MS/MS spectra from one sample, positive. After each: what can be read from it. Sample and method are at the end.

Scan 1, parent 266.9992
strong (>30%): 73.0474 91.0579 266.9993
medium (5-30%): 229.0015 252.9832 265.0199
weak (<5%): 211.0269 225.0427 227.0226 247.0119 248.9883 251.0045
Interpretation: Likely metal adduct ion. Estimated probability 0.59. It comes off at 15 s.

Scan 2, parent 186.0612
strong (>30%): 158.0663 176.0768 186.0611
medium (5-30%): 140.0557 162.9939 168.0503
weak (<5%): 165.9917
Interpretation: Mass differences fit CO to 158.0663, CH2O2 to 140.0557. It comes off at 33 s.

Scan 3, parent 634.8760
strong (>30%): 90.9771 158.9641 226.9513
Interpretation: Likely inorganic or metal-containing ion. Estimated probability 0.80. It comes off at 35 s.

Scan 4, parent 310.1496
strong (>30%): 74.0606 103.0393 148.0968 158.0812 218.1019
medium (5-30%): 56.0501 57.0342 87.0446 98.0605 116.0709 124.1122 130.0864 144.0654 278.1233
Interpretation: Mass differences fit CH4O to 278.1233, C6H10O5 to 148.0968, C6H12O6 to 130.0864. Tentative formulas, best first: C12H24NO8+ 0.86. If C12H24NO8+: fragment formulas: 278.1233 C11H20NO7+, 218.1019 C9H16NO5+, 158.0812 C7H12NO3+, 103.0393 C4H7O3+, 87.0446 C4H7O2+, 57.0342 C3H5O+. It comes off at 38 s.

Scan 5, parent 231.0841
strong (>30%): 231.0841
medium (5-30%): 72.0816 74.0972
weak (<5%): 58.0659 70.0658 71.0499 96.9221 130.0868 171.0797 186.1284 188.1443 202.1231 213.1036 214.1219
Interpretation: Not annotated. It comes off at 40 s.

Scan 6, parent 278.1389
strong (>30%): 278.1390 [C15H20NO4+ (precursor)]
weak (<5%): 160.1119 [C11H14N+] 163.0866 174.1279 [C12H16N+] 204.1017 [C12H14NO2+ (C3H6O2 lost)] 218.1181 [C13H16NO2+ (C2H4O2 lost)] 220.9919 232.0955 232.1336 [C14H18NO2+ (CH2O2 lost)] 234.1496 [C14H20NO2+ (CO2 lost)] 236.1282 [C13H18NO3+ (C2H2O lost)] 246.1127 [C14H16NO3+ (CH4O lost)] 260.1302 260.1651
Interpretation: Tentative composition C15H20NO4+. Estimated probability 0.86. It comes off at 40 s.

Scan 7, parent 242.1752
strong (>30%): 224.1644 [C13H22NO2+ (H2O lost)] 242.1754 [C13H24NO3+ (precursor)]
medium (5-30%): 96.0812 [C6H10N+] 136.0758 150.0914 182.1173 [C10H16NO2+ (C3H8O lost)]
weak (<5%): 108.0812 [C7H10N+] 168.1023 [C9H14NO2+ (C4H10O lost)] 168.1385 [C10H18NO+ (C3H6O2 lost)] 178.0863 192.1387 [C12H18NO+ (CH6O2 lost)] 210.1125 210.1488 [C12H20NO2+ (CH4O lost)] 220.7684
Interpretation: Likely formula C13H23NO3 ([M+H]+, ion C13H24NO3+). Estimated probability 0.76. It comes off at 40 s.

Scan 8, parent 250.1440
strong (>30%): 250.1437 [C14H20NO3+ (precursor)]
medium (5-30%): 232.1148
weak (<5%): 87.0444 [C4H7O2+] 126.0549 [C6H8NO2+] 138.0550 [C7H8NO2+] 158.0814 [C7H12NO3+ (C7H8 lost)] 176.1067 [C11H14NO+ (C3H6O2 lost)] 190.1226 [C12H16NO+ (C2H4O2 lost)] 204.1011 206.1171 [C12H16NO2+ (C2H4O lost)] 218.1183 [C13H16NO2+ (CH4O lost)] 219.7665 232.1370 232.1712
Interpretation: Tentative composition C14H20NO3+. Estimated probability 0.86. It comes off at 40 s.

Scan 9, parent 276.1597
strong (>30%): 276.1599 [C16H22NO3+ (precursor)]
weak (<5%): 69.0380 83.0501 [C5H7O+] 110.0608 [C6H8NO+] 144.0661 [C6H10NO3+] 156.9545 164.9211 206.1184 [C12H16NO2+ (C4H6O lost)] 216.1025 [C13H14NO2+ (C3H8O lost)] 216.1388 [C14H18NO+ (C2H4O2 lost)] 220.7849 220.8050 230.1179 [C14H16NO2+ (C2H6O lost)] 258.1485 [C16H20NO2+ (H2O lost)]
Interpretation: Tentative composition C16H22NO3+. Estimated probability 0.70. It comes off at 41 s.

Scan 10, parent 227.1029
strong (>30%): 86.0607 [C4H8NO+] 227.1033 [C10H15N2O4+ (precursor)]
medium (5-30%): 70.0659 [C4H8N+] 74.0970 [C4H12N+] 86.0968 [C5H12N+] 93.0701 [C7H9+] 95.0861 [C7H11+] 100.0400 [C4H6NO2+] 107.0857 [C8H11+] 111.0445 [C6H7O2+] 113.0001 114.0554 [C5H8NO2+] 168.1033 [C9H14NO2+ (CHNO2 lost)] 208.9926
Interpretation: Composition C10H15N2O4+; not identified further. This scan alone may not settle the call. Estimated probability 0.91. It comes off at 50 s.

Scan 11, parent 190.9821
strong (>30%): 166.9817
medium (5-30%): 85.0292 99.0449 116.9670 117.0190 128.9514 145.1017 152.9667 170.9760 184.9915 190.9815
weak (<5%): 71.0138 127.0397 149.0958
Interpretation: Not annotated. It comes off at 51 s.

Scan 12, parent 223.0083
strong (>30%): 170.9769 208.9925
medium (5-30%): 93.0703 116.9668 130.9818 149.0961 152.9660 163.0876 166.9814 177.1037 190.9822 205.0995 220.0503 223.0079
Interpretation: No confident match or formula. It comes off at 53 s.

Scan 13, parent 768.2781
strong (>30%): 85.0289 [C4H5O2+] 97.0289 [C5H5O2+] 127.0391 [C6H7O3+] 187.0599 [C8H11O5+] 205.0707 [C8H13O6+]
medium (5-30%): 99.0445 [C5H7O2+] 109.0287 [C6H5O2+] 145.0498 [C6H9O4+]
weak (<5%): 169.0502 [C8H9O4+]
Interpretation: [M+NH4]+ of C28H46O23; a weak lead is CC(=O)OCC1OC(O)C(O)C(OC2OC(CO)C(O)C(OC3OC(CO)C(O)C(OC(C)=O)C3OC3OC(CO)C(O)C(O)C3O)C2O)C1O or something close to it. Class: Organooxygen compounds. Estimated probability 0.50. It comes off at 53 s.

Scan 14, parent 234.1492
strong (>30%): 234.1492 [C14H20NO2+ (precursor)]
medium (5-30%): 102.0919 [C5H12NO+] 113.0599 [C6H9O2+] 128.1071 [C7H14NO+] 146.1174 [C7H16NO2+ (C7H4 lost)]
weak (<5%): 59.0499 [C3H7O+] 73.0290 [C3H5O2+] 85.0653 [C5H9O+] 99.0443 [C5H7O2+] 140.1072 [C8H14NO+ (C6H6O lost)] 161.0711 188.1073 [C12H14NO+ (C2H6O lost)] 216.1036 216.1388 [C14H18NO+ (H2O lost)]
Interpretation: Tentative composition C14H20NO2+. Estimated probability 0.90. It comes off at 55 s.

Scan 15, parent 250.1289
strong (>30%): 158.0816 [C7H12NO3+ (C3H8O3 lost)]
medium (5-30%): 56.0502 [C3H6N+] 75.0446 [C3H7O2+] 84.0449 [C4H6NO+] 98.0604 [C5H8NO+] 126.0551 [C6H8NO2+] 130.0865 [C6H12NO2+] 140.0703 [C7H10NO2+] 144.0658 [C6H10NO3+] 204.1023 206.1177 218.1020 [C9H16NO5+ (CH4O lost)] 220.7846 232.0959
Interpretation: Likely formula C10H19NO6 ([M+H]+, ion C10H20NO6+). Estimated probability 0.86. It comes off at 57 s.
Possible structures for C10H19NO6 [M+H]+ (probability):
  COC1OC(CO)C(O)C(OC)C1NC(C)=O, p=0.10
  COC1OC(CO)C(OC)C(O)C1NC(C)=O, p=0.06
  other, p=0.84

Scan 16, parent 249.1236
strong (>30%): 249.1239 [C13H17N2O3+ (precursor)]
medium (5-30%): 219.8231 231.1134 [C13H15N2O2+ (H2O lost)]
weak (<5%): 98.9090 131.0713 [C6H11O3+] 157.1014 [C12H13+ (CH4N2O3 lost)] 161.0958 [C11H13O+ (C2H4N2O2 lost)] 164.0947 [C9H12N2O+•] 203.1187 [C12H15N2O+ (CH2O2 lost)] 216.0873 217.0980 [C12H13N2O2+ (CH4O lost)] 226.0108 231.0758 231.1484
Interpretation: Tentative composition C13H17N2O3+. Estimated probability 0.74. It comes off at 57 s.

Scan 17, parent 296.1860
strong (>30%): 296.1859 [C16H26NO4+ (precursor)]
medium (5-30%): 74.0971 [C4H12N+]
weak (<5%): 54.9378 69.0705 [C5H9+] 88.0397 [C3H6NO2+] 154.1234 [C9H16NO+] 164.0706 [C9H10NO2+]
Interpretation: Tentative composition C16H26NO4+. Estimated probability 0.69. It comes off at 59 s.

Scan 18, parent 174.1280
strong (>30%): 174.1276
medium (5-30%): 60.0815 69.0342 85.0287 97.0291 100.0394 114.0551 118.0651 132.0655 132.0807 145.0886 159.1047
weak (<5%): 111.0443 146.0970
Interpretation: Likely formula C12H15N ([M+H]+, ion C12H16N+). It comes off at 59 s.

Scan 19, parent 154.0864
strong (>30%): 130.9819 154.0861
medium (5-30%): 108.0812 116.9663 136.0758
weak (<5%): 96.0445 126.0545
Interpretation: Composition C8H12NO2+; not identified further. It comes off at 65 s.

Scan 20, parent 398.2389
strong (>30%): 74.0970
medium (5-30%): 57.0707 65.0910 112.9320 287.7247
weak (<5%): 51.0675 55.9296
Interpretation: Low-mass fragments fit 74.0970 C4H12N+. Tentative formulas, best first: C17H36NO9+ 0.21. It comes off at 66 s.

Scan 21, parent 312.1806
strong (>30%): 312.1828 [C16H26NO5+ (precursor)]
medium (5-30%): 74.0971 [C4H12N+] 266.1741 294.1742
weak (<5%): 59.0467 72.9496 95.0853 [C7H11+] 96.0812 [C6H10N+] 109.8952 152.1069 [C9H14NO+] 216.1371
Interpretation: Tentative composition C16H26NO5+. Estimated probability 0.78. It comes off at 71 s.

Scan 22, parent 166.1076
strong (>30%): 118.0866 [C5H12NO2+ (CH4O2 lost)] 166.1075 [C6H16NO4+ (precursor)]
medium (5-30%): 56.0502 [C3H6N+] 67.0549 [C5H7+ (CH9NO4 lost)] 74.0607 [C3H8NO+ (C3H8O3 lost)] 82.0293 [C4H4NO+ (C2H12O3 lost)] 114.9711 120.0809 124.0758 138.0548 138.0909 142.9669 148.0392 151.0632
Interpretation: Likely formula C6H15NO4 ([M+H]+, ion C6H16NO4+). Estimated probability 0.80. It comes off at 74 s.
Possible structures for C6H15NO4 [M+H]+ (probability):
  2-hydroxy-N,N-bis(2-hydroxyethyl)ethanamine oxide, [O-][N+](CCO)(CCO)CCO, p=0.42
  other, p=0.58

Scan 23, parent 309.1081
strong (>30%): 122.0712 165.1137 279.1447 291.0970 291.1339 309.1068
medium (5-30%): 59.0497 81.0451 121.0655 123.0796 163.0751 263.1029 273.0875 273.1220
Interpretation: Composition C14H17N2O6+; not identified further. This scan alone may not settle the call. It comes off at 77 s.

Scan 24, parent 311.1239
strong (>30%): 74.0971 [C4H12N+] 221.2164 251.1019 265.1191 [C13H17N2O4+ (CH2O2 lost)] 293.1130 [C14H17N2O5+ (H2O lost)] 293.1485 311.1230 [C14H19N2O6+ (precursor)]
medium (5-30%): 83.0497 [C5H7O+] 98.0604 [C5H8NO+] 149.0602 [C9H9O2+] 173.0974 [C12H13O+] 215.8016 249.1253 275.1021
Interpretation: Likely formula C14H18N2O6 ([M+H]+, ion C14H19N2O6+). Estimated probability 0.73. It comes off at 82 s.
Possible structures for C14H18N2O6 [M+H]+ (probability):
  O=C(O)CCCCN=CC=C1C=C(C(=O)O)NC(C(=O)O)C1, p=0.39
  Valine-betaxanthin, CC(C)C(N=CC=C1C=C(C(=O)O)NC(C(=O)O)C1)C(=O)O, p=0.06
  O=C(O)CCCNC1=CC(=O)C(NCCCC(=O)O)=CC1=O, p=0.04
  other, p=0.51

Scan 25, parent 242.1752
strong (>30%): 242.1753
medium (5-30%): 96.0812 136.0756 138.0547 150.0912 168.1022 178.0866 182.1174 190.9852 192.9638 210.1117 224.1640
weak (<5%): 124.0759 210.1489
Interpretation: Likely formula C13H23NO3 ([M+H]+, ion C13H24NO3+). It comes off at 84 s.

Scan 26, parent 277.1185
strong (>30%): 126.0664 277.1191 [C14H17N2O4+ (precursor)]
medium (5-30%): 213.1027 [C13H13N2O+ (CH2O2 + H2O lost)] 215.1183 [C13H15N2O+ (CH2O3 lost)] 231.1137 [C13H15N2O2+ (CH2O2 lost)] 233.1294 [C13H17N2O2+ (CO2 lost)] 259.1086 [C14H15N2O3+ (H2O lost)]
weak (<5%): 152.0347 [C7H6NO3+] 161.0602 [C10H9O2+] 217.0966 235.1699 245.1269 259.1411 260.1312
Interpretation: Composition C14H17N2O4+; not identified further. This ion alone may not settle the call. Estimated probability 0.95. It comes off at 85 s.

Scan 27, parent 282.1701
strong (>30%): 282.1700 [C15H24NO4+ (precursor)]
medium (5-30%): 74.0243 [C2H4NO2+] 178.0863 [C10H12NO2+] 194.1176 [C11H16NO2+ (C4H8O2 lost)] 236.1276
weak (<5%): 124.0761 [C7H10NO+] 149.0965 [C10H13O+] 151.0751 [C9H11O2+] 176.1075 [C11H14NO+] 208.1329 [C12H18NO2+ (C3H6O2 lost)] 222.1492 [C13H20NO2+ (C2H4O2 lost)] 224.0912 246.1340 264.1608 [C15H22NO3+ (H2O lost)]
Interpretation: Likely formula C15H23NO4 ([M+H]+, ion C15H24NO4+). Estimated probability 0.83. It comes off at 86 s.

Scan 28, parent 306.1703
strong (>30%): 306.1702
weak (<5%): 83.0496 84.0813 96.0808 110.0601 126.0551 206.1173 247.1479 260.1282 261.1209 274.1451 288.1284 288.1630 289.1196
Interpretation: Composition C17H24NO4+; not identified further. This scan alone may not settle the call. It comes off at 91 s.

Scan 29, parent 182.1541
strong (>30%): 81.0704 [C6H9+] 123.1171 [C9H15+ (C2H5NO lost)] 182.1540 [C11H20NO+ (precursor)]
medium (5-30%): 67.0548 [C5H7+] 91.0546 [C7H7+ (C4H13NO lost)] 93.0700 [C7H9+ (C4H11NO lost)] 116.9664 133.1013 [C10H13+ (CH7NO lost)] 136.0394 139.9821 140.0707 151.1114 [C10H15O+ (CH5N lost)] 154.0865 164.1070
Interpretation: Composition C11H20NO+; not identified further. This scan alone may not settle the call. Estimated probability 0.98. It comes off at 94 s.

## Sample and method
Source given for the study: environmental samples
MS platform: Q Exactive HF
Preparation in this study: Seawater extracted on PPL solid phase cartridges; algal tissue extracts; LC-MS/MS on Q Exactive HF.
Setting: kelp forest site 1
Water position: Benthos
Extract: PPL solid phase extraction
Material: seawater dissolved organic matter
Dataset: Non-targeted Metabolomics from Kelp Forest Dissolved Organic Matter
